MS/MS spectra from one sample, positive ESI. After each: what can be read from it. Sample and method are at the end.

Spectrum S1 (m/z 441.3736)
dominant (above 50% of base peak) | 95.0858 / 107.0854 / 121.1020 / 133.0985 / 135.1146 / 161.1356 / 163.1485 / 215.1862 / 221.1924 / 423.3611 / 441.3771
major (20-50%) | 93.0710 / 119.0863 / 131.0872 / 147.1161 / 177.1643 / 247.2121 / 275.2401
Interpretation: Ion formula C30H49O2+; adduct and structure open. Eluted at 5.5 min.

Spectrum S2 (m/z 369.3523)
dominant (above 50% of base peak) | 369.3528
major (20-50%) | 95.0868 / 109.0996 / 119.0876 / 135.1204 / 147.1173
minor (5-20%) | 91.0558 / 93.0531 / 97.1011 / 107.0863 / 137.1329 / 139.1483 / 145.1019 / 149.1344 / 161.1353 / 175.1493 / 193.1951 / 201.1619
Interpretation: Ion formula C27H45+; adduct and structure open. Eluted at 5.5 min.

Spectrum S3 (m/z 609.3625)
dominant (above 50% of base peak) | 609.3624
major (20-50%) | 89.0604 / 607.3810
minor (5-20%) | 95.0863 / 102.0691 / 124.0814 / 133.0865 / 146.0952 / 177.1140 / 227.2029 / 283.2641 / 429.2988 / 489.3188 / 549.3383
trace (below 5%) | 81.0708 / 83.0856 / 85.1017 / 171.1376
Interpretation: Neutral losses: C6H12O6 to 429.2988. By mass alone: 95.0863 C7H11+, 89.0604 C4H9O2+, 85.1017 C6H13+, 83.0856 C6H11+, 81.0708 C6H9+. Commonly read as 89.0604 (polyethylene glycol unit), though other structures fit. Eluted at 5.5 min.

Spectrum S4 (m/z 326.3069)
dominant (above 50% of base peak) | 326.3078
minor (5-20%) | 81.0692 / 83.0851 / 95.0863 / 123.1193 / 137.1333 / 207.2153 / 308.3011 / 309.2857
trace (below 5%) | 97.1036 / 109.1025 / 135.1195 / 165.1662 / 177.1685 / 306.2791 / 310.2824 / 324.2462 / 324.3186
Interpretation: Ion formula C20H40NO2+; adduct and structure open. Eluted at 5.6 min.

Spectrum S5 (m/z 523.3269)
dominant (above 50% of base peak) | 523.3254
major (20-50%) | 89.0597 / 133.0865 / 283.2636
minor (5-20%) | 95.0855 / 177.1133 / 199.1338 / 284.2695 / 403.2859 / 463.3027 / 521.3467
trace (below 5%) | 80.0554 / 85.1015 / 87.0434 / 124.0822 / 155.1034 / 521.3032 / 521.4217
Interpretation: Best ion formula, uncertain: C27H48NaO8+. This scan alone may not settle the call. Eluted at 5.6 min.
Structure candidates for C27H48O8 [M+Na]+, most likely first: 2,3-diacetyloxypropyl 12-acetyloxyoctadecanoate, CCCCCCC(CCCCCCCCCCC(=O)OCC(COC(C)=O)OC(C)=O)OC(C)=O 0.24; none of these 0.76
Assigned peaks: 85.1015 = C6H13+; 87.0434 = C4H7O2+; 95.0855 = C7H11+; 199.1338 = C11H19O3+; 283.2636 = C18H35O2+; 463.3027 = C25H44NaO6+ (C2H4O2 lost); 523.3254 = precursor

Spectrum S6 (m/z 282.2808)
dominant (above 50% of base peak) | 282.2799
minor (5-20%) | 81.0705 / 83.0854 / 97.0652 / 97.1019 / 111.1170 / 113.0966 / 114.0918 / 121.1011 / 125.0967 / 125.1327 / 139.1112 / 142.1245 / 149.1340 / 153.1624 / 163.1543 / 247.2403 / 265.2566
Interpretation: Ion formula C18H36NO+; adduct and structure open. May be an in-source fragment. Eluted at 6.0 min.
Assigned peaks: 81.0705 = C6H9+; 83.0854 = C6H11+; 97.0652 = C6H9O+; 97.1019 = C7H13+; 111.1170 = C8H15+; 113.0966 = C7H13O+; 114.0918 = C6H12NO+; 121.1011 = C9H13+; 125.0967 = C8H13O+; 125.1327 = C9H17+; 139.1112 = C9H15O+; 142.1245 = C8H16NO+; 149.1340 = C11H17+; 282.2799 = precursor

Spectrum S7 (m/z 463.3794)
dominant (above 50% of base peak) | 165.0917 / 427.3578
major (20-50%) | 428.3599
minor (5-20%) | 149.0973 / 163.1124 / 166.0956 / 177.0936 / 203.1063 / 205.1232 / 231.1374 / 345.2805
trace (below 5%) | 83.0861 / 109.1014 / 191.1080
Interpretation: [M+H]+ of C29H50O4; a weak lead is Cc1c(C)c2c(c(C)c1O)CCC(C)(CCCC(C)CCCC(C)(O)CCCC(C)(C)O)O2 or something close to it. Class: Prenol lipids. Eluted at 6.1 min.
Structure candidates for C29H50O4 [M+H]+, most likely first: Cc1c(C)c2c(c(C)c1O)CCC(C)(CCCC(C)CCCC(C)(O)CCCC(C)(C)O)O2 0.37; CC1=C(C)C(=O)C(CCC(C)(O)CCCC(C)CCCC(C)CCCC(C)(C)O)=C(C)C1=O 0.10; Cc1c(C)c2c(c(C)c1O)CCC(C)(CCCC(C)CC(O)CC(C)CCCC(C)(C)O)O2 0.09; Cc1c(C)c2c(c(C)c1O)CC(O)C(C)(CCCC(C)CCCC(C)CCCC(C)CO)O2 (in silico) 0.04; none of these 0.40
Assigned peaks: 83.0861 = C6H11+; 109.1014 = C8H13+; 149.0973 = C10H13O+; 163.1124 = C11H15O+; 165.0917 = C10H13O2+; 191.1080 = C12H15O2+; 203.1063 = C13H15O2+; 205.1232 = C13H17O2+; 231.1374 = C15H19O2+; 345.2805 = C23H37O2+; 427.3578 = C29H47O2+ (2 H2O lost)

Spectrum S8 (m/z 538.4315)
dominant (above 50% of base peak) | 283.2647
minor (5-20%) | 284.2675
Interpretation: [M+NH4]+ of C28H56O8; probably CCCCCCCCCCCCCCCC(=O)OCCOCCOCCOCCOCCOCCO or a near isomer. Class: Fatty Acyls. Eluted at 6.1 min.
Structure candidates for C28H56O8 [M+NH4]+, most likely first: CCCCCCCCCCCCCCCC(=O)OCCOCCOCCOCCOCCOCCO 0.72; none of these 0.28
Assigned peaks: 283.2647 = C18H35O2+

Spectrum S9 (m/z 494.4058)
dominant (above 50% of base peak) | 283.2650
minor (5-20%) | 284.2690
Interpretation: Ion formula C26H56NO7+; adduct and structure open. Some main peaks are unassigned, so the spectrum may be mixed. Eluted at 6.1 min.

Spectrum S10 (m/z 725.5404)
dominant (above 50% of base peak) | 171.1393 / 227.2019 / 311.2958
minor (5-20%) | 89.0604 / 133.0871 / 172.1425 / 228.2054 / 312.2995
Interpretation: [M+H]+ of C38H76O12; a weak lead is CCCCCCCCCCCCCCCCCC(=O)OCCOCCOCCOCCOCCOCCOCCOCCOCCOCCO or something close to it. Eluted at 6.5 min.
Structure candidates for C38H76O12 [M+H]+, most likely first: CCCCCCCCCCCCCCCCCC(=O)OCCOCCOCCOCCOCCOCCOCCOCCOCCOCCO 0.66; none of these 0.34
Assigned peaks: 89.0604 = C4H9O2+; 133.0871 = C6H13O3+; 171.1393 = C10H19O2+; 227.2019 = C14H27O2+; 311.2958 = C20H39O2+

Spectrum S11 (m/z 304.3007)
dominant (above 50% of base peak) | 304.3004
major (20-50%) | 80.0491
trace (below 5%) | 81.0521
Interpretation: [M]+ of C21H38N; probably Cetylpyridinium, CCCCCCCCCCCCCCCC[n+]1ccccc1 or a near isomer. Class: Pyridines and derivatives. Eluted at 6.5 min.
Structure candidates for C21H38N [M]+, most likely first: Cetylpyridinium, CCCCCCCCCCCCCCCC[n+]1ccccc1 0.45; none of these 0.55
Assigned peaks: 80.0491 = C5H6N+; 304.3004 = precursor

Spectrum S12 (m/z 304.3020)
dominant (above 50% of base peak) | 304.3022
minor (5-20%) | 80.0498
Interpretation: Best ion formula, uncertain: C21H38N+. Eluted at 6.5 min.
Assigned peaks: 80.0498 = C5H6N+; 304.3022 = precursor

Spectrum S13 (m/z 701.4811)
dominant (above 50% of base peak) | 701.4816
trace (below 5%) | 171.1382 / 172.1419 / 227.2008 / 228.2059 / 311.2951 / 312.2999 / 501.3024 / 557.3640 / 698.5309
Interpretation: C36H70NaO11+; most likely C36H70O11 as [M+Na]+. No structure assigned. Class: Fatty Acyls. Eluted at 6.6 min.
Structure candidates for C36H70O11 [M+Na]+, most likely first: CCCCCCCCCCCC(=O)OCCOCCOCCOCCOCCOCCOCCOCCOC(=O)CCCCCCC 0.45; CCCCCCCCCCCC(=O)OCCOCCOCCOCCOCCOCCOCCOCCOC(=O)C(CC)CCCC 0.18; none of these 0.37
Assigned peaks: 171.1382 = C10H19O2+; 227.2008 = C14H27O2+; 311.2951 = C20H39O2+; 501.3024 = C24H46NaO9+; 701.4816 = precursor

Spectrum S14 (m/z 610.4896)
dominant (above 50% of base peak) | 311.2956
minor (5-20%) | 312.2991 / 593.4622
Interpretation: [M+NH4]+ of C32H64O9; a weak lead is CCCCCCCCCCCCCCCCCC(=O)OCCOCCOCCOCCOCCOCCOCCO or something close to it. Class: Fatty Acyls. Eluted at 6.6 min.
Structure candidates for C32H64O9 [M+NH4]+, most likely first: CCCCCCCCCCCCCCCCCC(=O)OCCOCCOCCOCCOCCOCCOCCO 0.58; none of these 0.42
Assigned peaks: 311.2956 = C20H39O2+; 593.4622 = C32H65O9+ (NH3 lost)

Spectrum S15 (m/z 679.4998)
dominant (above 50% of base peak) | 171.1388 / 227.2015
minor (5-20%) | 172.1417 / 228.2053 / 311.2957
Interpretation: [M+H]+ of C36H70O11; probably CCCCCCCCCCCC(=O)OCCOCCOCCOCCOCCOCCOCCOCCOC(=O)CCCCCCC or a near isomer. Eluted at 6.6 min.
Structure candidates for C36H70O11 [M+H]+, most likely first: CCCCCCCCCCCC(=O)OCCOCCOCCOCCOCCOCCOCCOCCOC(=O)CCCCCCC 0.74; none of these 0.26
Assigned peaks: 171.1388 = C10H19O2+; 227.2015 = C14H27O2+; 311.2957 = C20H39O2+

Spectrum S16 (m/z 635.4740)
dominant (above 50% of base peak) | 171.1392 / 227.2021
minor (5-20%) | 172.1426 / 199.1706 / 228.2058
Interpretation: [M+H]+ of C34H66O10; a weak lead is CCCCCCCCCCCC(=O)OCCOCCOCCOCCOCCOCCOCCOC(=O)CCCCCCC or something close to it. Eluted at 6.7 min.
Structure candidates for C34H66O10 [M+H]+, most likely first: CCCCCCCCCCCC(=O)OCCOCCOCCOCCOCCOCCOCCOC(=O)CCCCCCC 0.69; none of these 0.31
Assigned peaks: 171.1392 = C10H19O2+; 199.1706 = C12H23O2+; 227.2021 = C14H27O2+

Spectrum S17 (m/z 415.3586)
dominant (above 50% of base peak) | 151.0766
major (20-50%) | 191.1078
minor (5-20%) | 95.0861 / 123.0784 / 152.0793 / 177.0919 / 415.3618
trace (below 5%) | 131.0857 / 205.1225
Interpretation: Best ion formula, uncertain: C28H47O2+. Class: Prenol lipids. Eluted at 6.8 min.
Structure candidates for C28H46O2 [M+H]+, most likely first: CC(C)=CCCC(C)CCCC(C)CCCC1(C)CCc2cc(O)c(C)c(C)c2O1 0.14; CC(C)=CCCC(C)CCCC(C)CCCC1(C)CCc2c(C)c(O)cc(C)c2O1 0.13; none of these 0.73
Assigned peaks: 95.0861 = C7H11+; 131.0857 = C10H11+; 151.0766 = C9H11O2+; 177.0919 = C11H13O2+; 191.1078 = C12H15O2+; 205.1225 = C13H17O2+; 415.3618 = precursor

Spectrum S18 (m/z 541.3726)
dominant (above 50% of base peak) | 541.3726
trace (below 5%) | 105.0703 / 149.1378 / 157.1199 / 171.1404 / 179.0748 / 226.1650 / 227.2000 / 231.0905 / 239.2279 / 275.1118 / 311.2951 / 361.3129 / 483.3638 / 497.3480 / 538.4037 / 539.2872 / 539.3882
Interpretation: Ion formula C28H54NaO8+; adduct and structure open. This scan alone may not settle the call. Eluted at 6.8 min.

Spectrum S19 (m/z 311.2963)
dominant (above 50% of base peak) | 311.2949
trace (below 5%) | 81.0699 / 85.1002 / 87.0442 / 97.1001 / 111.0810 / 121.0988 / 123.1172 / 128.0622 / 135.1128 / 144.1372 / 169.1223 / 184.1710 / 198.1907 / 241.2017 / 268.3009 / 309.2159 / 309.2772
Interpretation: C20H39O2+; most likely C20H38O2 as [M+H]+. No structure assigned. Eluted at 6.8 min.

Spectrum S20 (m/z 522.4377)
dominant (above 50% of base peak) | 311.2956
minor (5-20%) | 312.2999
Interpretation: Ion formula C28H60NO7+; adduct and structure open. Some main peaks are unassigned, so the spectrum may be mixed. Eluted at 6.8 min.

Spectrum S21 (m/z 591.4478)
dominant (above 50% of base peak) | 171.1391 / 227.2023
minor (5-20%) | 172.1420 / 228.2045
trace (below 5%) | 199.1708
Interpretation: [M+H]+ of C32H62O9; probably CCCCCCCCCCCC(=O)OCCOCCOCCOCCOCCOCCOC(=O)CCCCCCC or a near isomer. Eluted at 6.8 min.
Structure candidates for C32H62O9 [M+H]+, most likely first: CCCCCCCCCCCC(=O)OCCOCCOCCOCCOCCOCCOC(=O)CCCCCCC 0.73; CCCCCCCCCCCC(=O)OCCOCCOCCOCCOCCOCCOC(=O)C(CC)CCCC 0.03; none of these 0.24
Assigned peaks: 171.1391 = C10H19O2+; 199.1708 = C12H23O2+; 227.2023 = C14H27O2+

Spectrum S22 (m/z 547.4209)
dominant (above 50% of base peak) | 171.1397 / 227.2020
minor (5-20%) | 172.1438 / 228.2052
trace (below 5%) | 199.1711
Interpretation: [M+H]+ of C30H58O8; a weak lead is CCCCCCCCCCCC(=O)OCCOCCOCCOCCOCCOC(=O)CCCCCCC or something close to it. Class: Glycerolipids. Eluted at 7.0 min.
Structure candidates for C30H58O8 [M+H]+, most likely first: CCCCCCCCCCCC(=O)OCCOCCOCCOCCOCCOC(=O)CCCCCCC 0.70; CCCCCCCCCCCC(=O)OCCOCCOCCOCCOCCOC(=O)C(CC)CCCC 0.08; none of these 0.22
Assigned peaks: 171.1397 = C10H19O2+; 199.1711 = C12H23O2+; 227.2020 = C14H27O2+

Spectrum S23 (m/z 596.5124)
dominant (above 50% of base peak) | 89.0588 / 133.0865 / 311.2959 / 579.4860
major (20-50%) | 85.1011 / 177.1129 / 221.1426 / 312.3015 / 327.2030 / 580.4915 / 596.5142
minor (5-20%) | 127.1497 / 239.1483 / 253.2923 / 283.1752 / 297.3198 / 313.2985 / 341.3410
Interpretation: Best ion formula, uncertain: C32H70NO8+. Eluted at 7.1 min.
Assigned peaks: 85.1011 = C6H13+; 127.1497 = C9H19+; 221.1426 = C13H19NO2+•; 239.1483 = C10H23O6+; 283.1752 = C12H27O7+; 311.2959 = C20H39O2+; 327.2030 = C14H31O8+; 579.4860 = C32H67O8+ (NH3 lost); 596.5142 = precursor

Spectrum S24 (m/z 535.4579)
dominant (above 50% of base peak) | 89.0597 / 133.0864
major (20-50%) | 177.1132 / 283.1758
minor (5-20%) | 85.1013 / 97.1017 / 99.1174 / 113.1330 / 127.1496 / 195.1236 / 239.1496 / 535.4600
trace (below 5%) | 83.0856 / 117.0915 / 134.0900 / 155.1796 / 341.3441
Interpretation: C30H63O7+; most likely C30H62O7 as [M+H]+. No structure assigned. Eluted at 7.1 min.
Structure candidates for C30H62O7 [M+H]+, most likely first: CCCCCCCCCCCCCCCCCCOCCOCCOCCOCCOCCOCCO 0.43; none of these 0.57
Assigned peaks: 83.0856 = C6H11+; 85.1013 = C6H13+; 97.1017 = C7H13+; 99.1174 = C7H15+; 113.1330 = C8H17+; 117.0915 = C6H13O2+; 127.1496 = C9H19+; 155.1796 = C11H23+; 195.1236 = C8H19O5+; 239.1496 = C10H23O6+; 283.1758 = C12H27O7+; 341.3441 = C22H45O2+; 535.4600 = precursor

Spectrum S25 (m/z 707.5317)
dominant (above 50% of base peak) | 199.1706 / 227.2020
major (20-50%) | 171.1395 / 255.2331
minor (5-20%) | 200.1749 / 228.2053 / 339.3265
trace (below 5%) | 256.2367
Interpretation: Best ion formula, uncertain: C38H75O11+. Eluted at 7.1 min.
Structure candidates for C38H74O11 [M+H]+, most likely first: CCCCCCCCCCCCCC(=O)OCCOCCOCCOCCOCCOCCOCCOCCOC(=O)CCCCCCC (in silico) 0.14; none of these 0.86
Assigned peaks: 171.1395 = C10H19O2+; 199.1706 = C12H23O2+; 227.2020 = C14H27O2+; 255.2331 = C16H31O2+; 339.3265 = C22H43O2+

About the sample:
Sample origin: Homo sapiens
Instrument: maXis
Material: feces (swab extract)
Extract: 90% ethanol
Dataset: AMG 500 09202016
Tags: Fecal, American Gut, Vegetarian, Carnivore
